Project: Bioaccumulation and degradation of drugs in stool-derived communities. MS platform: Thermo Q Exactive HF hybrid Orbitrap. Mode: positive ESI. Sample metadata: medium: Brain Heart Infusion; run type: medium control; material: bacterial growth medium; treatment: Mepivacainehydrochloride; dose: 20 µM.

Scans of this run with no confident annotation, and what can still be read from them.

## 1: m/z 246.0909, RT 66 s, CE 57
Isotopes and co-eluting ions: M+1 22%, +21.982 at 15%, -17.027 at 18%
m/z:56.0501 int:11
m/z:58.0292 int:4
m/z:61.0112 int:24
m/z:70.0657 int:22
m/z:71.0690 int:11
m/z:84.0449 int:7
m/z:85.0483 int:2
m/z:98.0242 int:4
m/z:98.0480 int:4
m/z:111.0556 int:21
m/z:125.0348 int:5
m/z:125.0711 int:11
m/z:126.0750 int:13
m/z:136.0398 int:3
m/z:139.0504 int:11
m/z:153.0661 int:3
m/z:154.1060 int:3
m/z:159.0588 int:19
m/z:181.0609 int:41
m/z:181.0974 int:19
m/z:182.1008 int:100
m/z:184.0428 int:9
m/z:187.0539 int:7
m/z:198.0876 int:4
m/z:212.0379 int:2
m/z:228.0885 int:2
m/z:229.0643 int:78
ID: Ion C9H16N3O3S+, likely [M+H]+ of C9H15N3O3S; structure open. Estimated probability 0.91.
Assigned peaks: 229.0643 C9H13N2O3S+ loss of NH3 | 187.0539 C7H11N2O2S+ loss of C2H5NO | 184.0428 C8H10NO2S+ loss of CH6N2O | 181.0974 C9H13N2O2+ loss of H3NOS | 181.0609 C8H9N2O3+ loss of CH7NS | 159.0588 C6H11N2OS+ loss of C3H5NO2 | 139.0504 C6H7N2O2+ loss of C3H9NOS | 125.0711 C6H9N2O+ loss of C3H7NO2S | 125.0348 C5H5N2O2+ loss of C4H11NOS | 111.0556 C5H7N2O+ loss of C4H9NO2S | 84.0449 C4H6NO+ loss of C5H10N2O2S | 70.0657 C4H8N+ loss of C5H8N2O3S | 61.0112 C2H5S+ loss of C7H11N3O3 | 56.0501 C3H6N+ loss of C6H10N2O3S
Structure candidates for C9H15N3O3S [M+H]+, most likely first: CSCCC1NC(=O)C(CC(N)=O)NC1=O (in silico) 0.17 | not listed 0.83

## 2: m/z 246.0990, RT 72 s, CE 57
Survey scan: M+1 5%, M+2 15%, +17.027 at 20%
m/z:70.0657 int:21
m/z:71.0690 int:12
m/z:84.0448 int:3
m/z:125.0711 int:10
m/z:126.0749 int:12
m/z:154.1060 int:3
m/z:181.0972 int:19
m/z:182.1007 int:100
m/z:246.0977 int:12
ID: Composition C10H17N2O3S+; not identified further. What was isolated is the M+1 isotope of that ion.

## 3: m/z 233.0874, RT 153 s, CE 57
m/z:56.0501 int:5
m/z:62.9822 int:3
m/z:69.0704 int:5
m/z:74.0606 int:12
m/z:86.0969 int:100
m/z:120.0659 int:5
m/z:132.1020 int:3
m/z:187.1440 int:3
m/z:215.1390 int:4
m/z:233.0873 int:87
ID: Low-mass fragments fit 74.0606 C3H8NO+. No confident formula. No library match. The spectrum may be mixed.

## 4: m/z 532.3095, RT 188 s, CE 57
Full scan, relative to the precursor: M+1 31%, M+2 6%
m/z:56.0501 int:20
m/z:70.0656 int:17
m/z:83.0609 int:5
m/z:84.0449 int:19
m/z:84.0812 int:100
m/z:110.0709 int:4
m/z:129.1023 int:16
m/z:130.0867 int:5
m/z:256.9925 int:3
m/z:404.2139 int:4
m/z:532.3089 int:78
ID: Low-mass fragments fit 129.1023 C6H13N2O+, 84.0812 C5H10N+, 84.0449 C4H6NO+, 83.0609 C4H7N2+, 70.0656 C4H8N+, 56.0501 C3H6N+. Often a marker: 84.0812 (lysine or pipecolate immonium), 84.0449 (glutamate or glutamine fragment), 70.0656 (proline immonium); isomers are possible. No confident formula. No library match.
